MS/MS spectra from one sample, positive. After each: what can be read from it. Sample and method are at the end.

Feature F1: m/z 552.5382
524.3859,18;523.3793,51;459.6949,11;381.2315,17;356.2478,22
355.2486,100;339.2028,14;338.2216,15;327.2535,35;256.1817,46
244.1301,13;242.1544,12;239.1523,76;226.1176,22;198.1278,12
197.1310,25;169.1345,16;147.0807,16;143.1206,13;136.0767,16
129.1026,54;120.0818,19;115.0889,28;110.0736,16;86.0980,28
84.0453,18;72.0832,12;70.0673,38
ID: Small ions: 169.1345 C9H17N2O+, 136.0767 C8H10NO+, 120.0818 C8H10N+, 84.0453 C4H6NO+. Possible markers: 136.0767 (tyrosine immonium), 120.0818 (phenylalanine immonium), 84.0453 (glutamate or glutamine fragment). No confident formula. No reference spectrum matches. Retention time: 3.8 min.

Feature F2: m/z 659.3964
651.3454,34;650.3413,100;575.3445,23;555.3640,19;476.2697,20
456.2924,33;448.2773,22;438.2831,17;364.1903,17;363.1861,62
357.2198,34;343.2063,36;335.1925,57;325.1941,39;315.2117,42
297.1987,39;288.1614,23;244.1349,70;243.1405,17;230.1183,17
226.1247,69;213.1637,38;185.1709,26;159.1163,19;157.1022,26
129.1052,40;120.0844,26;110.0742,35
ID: Small ions: 159.1163 C12H15+, 157.1022 C12H13+. No confident formula. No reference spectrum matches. Retention time: 3.9 min.

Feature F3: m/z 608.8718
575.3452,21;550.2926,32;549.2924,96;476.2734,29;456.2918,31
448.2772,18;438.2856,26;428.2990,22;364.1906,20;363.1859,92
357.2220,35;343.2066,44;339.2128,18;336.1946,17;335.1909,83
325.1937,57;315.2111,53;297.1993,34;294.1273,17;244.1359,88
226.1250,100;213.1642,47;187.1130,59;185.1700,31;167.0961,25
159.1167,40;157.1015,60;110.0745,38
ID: Small ions: 159.1167 C12H15+, 157.1015 C12H13+. No confident formula. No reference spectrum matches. Retention time: 3.9 min.

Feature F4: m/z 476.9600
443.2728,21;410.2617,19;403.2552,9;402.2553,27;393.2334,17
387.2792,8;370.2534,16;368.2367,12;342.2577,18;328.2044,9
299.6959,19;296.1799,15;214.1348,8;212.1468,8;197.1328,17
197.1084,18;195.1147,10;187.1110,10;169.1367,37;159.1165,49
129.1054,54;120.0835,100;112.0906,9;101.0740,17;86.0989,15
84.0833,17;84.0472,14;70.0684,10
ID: Small ions: 159.1165 C12H15+. No confident formula. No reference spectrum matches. Retention time: 4.0 min.

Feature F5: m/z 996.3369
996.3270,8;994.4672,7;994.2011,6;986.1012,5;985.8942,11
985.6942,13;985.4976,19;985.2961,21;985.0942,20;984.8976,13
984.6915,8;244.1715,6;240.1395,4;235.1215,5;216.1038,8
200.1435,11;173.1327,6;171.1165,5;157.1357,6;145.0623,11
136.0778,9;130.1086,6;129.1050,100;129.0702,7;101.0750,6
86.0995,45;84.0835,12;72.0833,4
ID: Small ions: 173.1327 C13H17+, 171.1165 C13H15+, 129.0702 C10H9+. No confident formula. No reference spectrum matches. Retention time: 4.0 min.

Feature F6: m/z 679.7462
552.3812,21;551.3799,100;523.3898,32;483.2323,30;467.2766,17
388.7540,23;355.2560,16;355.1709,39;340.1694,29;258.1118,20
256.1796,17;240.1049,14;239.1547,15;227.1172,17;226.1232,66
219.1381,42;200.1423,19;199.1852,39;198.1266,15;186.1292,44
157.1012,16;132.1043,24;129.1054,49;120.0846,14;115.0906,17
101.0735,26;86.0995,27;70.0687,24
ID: Small ions: 157.1012 C12H13+. No confident formula. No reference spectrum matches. Retention time: 4.1 min.

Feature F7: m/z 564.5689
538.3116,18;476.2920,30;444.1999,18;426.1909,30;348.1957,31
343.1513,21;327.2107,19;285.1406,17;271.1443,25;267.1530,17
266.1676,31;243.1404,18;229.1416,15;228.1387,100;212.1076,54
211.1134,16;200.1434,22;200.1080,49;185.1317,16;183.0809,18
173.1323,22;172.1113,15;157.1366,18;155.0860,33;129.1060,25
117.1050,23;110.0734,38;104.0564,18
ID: Small ions: 173.1323 C13H17+, 155.0860 C12H11+. Ranked ion formulas (unconfirmed): C37H74NO2+ (51% of fragment height). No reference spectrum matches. Retention time: 4.4 min.

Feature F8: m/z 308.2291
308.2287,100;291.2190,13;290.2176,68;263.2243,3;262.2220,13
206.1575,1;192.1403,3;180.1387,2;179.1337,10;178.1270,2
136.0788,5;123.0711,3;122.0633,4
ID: Losses from the precursor: H2O to 290.2176. No confident formula. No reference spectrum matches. Retention time: 4.7 min.

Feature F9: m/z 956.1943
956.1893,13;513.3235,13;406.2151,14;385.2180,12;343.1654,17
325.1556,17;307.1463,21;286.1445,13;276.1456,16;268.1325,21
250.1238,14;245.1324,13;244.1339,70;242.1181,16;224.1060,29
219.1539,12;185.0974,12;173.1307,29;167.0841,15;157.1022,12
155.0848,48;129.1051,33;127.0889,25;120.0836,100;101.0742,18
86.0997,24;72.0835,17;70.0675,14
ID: Small ions: 157.1022 C12H13+. No confident formula. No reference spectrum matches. Retention time: 5.2 min.

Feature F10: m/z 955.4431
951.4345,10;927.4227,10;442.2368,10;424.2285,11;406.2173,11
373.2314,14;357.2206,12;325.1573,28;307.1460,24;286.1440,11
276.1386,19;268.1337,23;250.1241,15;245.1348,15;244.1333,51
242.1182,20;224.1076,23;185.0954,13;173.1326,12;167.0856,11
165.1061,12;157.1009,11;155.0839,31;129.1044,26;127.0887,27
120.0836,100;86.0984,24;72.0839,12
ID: Small ions: 173.1326 C13H17+, 157.1009 C12H13+. No confident formula. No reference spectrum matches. Retention time: 5.2 min.

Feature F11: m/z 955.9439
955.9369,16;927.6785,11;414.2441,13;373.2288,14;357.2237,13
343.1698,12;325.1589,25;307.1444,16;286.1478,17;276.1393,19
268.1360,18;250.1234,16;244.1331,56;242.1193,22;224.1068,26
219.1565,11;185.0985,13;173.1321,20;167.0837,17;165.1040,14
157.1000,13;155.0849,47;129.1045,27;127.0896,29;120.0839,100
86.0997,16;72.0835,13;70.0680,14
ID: Small ions: 173.1321 C13H17+, 155.0849 C12H11+. No confident formula. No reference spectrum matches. Retention time: 5.2 min.

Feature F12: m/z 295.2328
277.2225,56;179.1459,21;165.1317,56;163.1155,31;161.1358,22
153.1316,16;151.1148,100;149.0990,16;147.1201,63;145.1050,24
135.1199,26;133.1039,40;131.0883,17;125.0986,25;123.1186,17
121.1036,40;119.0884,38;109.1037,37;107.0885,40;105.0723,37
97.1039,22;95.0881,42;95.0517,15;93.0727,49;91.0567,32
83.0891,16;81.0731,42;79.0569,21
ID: Losses from the precursor: H2O to 277.2225. No confident formula. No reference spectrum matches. Retention time: 5.2 min.

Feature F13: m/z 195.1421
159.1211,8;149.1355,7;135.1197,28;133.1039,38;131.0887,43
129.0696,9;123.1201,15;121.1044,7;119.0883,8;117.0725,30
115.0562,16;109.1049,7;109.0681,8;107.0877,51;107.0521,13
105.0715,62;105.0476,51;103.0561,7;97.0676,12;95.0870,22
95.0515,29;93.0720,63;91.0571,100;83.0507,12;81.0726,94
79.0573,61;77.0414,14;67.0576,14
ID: Losses from the precursor: C2H4O2 to 135.1197. No confident formula. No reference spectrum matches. Retention time: 5.2 min.

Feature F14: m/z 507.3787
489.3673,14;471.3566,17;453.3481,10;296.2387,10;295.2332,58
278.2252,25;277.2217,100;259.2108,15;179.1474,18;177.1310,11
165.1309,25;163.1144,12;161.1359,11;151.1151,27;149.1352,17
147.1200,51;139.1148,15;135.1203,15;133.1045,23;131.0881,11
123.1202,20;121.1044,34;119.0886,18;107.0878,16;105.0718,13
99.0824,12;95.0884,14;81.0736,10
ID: Losses from the precursor: H2O to 489.3673, 2 H2O to 471.3566, 3 H2O to 453.3481. No confident formula. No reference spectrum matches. Retention time: 5.2 min.

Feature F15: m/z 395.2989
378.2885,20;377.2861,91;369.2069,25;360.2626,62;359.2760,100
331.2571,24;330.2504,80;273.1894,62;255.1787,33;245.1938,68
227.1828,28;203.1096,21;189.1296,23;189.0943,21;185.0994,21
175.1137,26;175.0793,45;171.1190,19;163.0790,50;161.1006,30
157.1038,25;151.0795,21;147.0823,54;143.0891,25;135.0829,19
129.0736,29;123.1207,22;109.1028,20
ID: Losses from the precursor: H2O + NH3 to 360.2626, 2 H2O to 359.2760. No confident formula. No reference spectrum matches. Retention time: 5.3 min.

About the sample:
Source given for the study: food metagenome
Instrument: maXis
Method: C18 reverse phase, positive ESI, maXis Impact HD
Material: food
Extract: ethanol-water
Data set: GFOP - Food - Plate1-26;28
Tags: Food, Global FoodOmics, GFOP, Beverage
